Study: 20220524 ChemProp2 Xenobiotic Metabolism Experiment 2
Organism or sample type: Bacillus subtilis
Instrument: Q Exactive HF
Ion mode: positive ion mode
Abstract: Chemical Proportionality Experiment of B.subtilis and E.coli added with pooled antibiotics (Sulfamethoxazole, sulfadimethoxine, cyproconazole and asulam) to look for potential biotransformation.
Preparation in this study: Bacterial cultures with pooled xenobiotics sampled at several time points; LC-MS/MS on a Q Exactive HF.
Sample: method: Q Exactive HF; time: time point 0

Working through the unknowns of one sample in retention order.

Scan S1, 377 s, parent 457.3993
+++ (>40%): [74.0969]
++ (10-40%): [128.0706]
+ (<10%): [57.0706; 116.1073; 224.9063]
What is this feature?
Fragments with one fitting formula: 128.0706 C6H10NO2+, 116.1073 C6H14NO+. Formula: undetermined. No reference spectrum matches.

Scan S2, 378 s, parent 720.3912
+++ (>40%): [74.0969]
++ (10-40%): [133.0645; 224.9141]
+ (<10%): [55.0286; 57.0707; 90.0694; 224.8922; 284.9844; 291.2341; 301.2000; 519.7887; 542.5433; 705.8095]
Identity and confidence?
Fragments with one fitting formula: 133.0645 C9H9O+, 74.0969 C4H12N+, 55.0286 C2H3N2+. Formula: undetermined. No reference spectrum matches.

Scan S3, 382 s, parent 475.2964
+++ (>40%): [251.0464 [C12H12O4P+]; 307.1087 [C16H20O4P+]; 363.1711 [C20H28O4P+]]
++ (10-40%): [57.0705 [C4H9+]]
+ (<10%): [251.0165; 303.3306; 419.2325]
What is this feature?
Tentatively bis(2,4-ditert-butylphenyl) hydrogen phosphate, CC(C)(C)c1ccc(OP(=O)(O)Oc2ccc(C(C)(C)C)cc2C(C)(C)C)c(C(C)(C)C)c1 (C28H43O4P, [M+H]+). Likely class: Organic phosphoric acids and derivatives.
Chance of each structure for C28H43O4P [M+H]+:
bis(2,4-ditert-butylphenyl) hydrogen phosphate, CC(C)(C)c1ccc(OP(=O)(O)Oc2ccc(C(C)(C)C)cc2C(C)(C)C)c(C(C)(C)C)c1, p=57%
not listed, p=43%

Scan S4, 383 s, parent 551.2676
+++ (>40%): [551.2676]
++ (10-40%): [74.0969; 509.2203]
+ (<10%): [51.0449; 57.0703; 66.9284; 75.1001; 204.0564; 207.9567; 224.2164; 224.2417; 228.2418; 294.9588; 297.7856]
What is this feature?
Mass differences fit C3H6 to 509.2203. Fragments with one fitting formula: 74.0969 C4H12N+, 57.0703 C4H9+. Formula: undetermined. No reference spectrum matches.

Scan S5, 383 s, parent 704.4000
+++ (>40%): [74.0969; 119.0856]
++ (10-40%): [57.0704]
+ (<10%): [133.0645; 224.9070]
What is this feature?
Fragments with one fitting formula: 119.0856 C9H11+, 74.0969 C4H12N+. Formula: undetermined. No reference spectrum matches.

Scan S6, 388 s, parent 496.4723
+++ (>40%): [74.0969 [C4H12N+]]
++ (10-40%): [57.0705 [C4H9+]; 89.0600]
+ (<10%): [133.0857; 303.3128]
Which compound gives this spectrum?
Tentative composition C31H62NO3+.

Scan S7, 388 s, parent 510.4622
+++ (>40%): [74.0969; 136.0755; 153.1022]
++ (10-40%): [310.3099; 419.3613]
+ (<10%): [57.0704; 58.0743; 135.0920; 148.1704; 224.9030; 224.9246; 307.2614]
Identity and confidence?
Fragments with one fitting formula: 153.1022 C8H13N2O+, 136.0755 C8H10NO+, 135.0920 C8H11N2+. Possible markers: 136.0755 (tyrosine immonium). Formula: undetermined. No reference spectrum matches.

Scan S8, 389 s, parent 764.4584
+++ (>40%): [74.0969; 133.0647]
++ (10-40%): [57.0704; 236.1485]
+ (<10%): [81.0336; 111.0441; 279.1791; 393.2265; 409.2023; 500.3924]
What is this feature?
Fragments with one fitting formula: 111.0441 C6H7O2+, 74.0969 C4H12N+. Formula: undetermined. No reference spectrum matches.
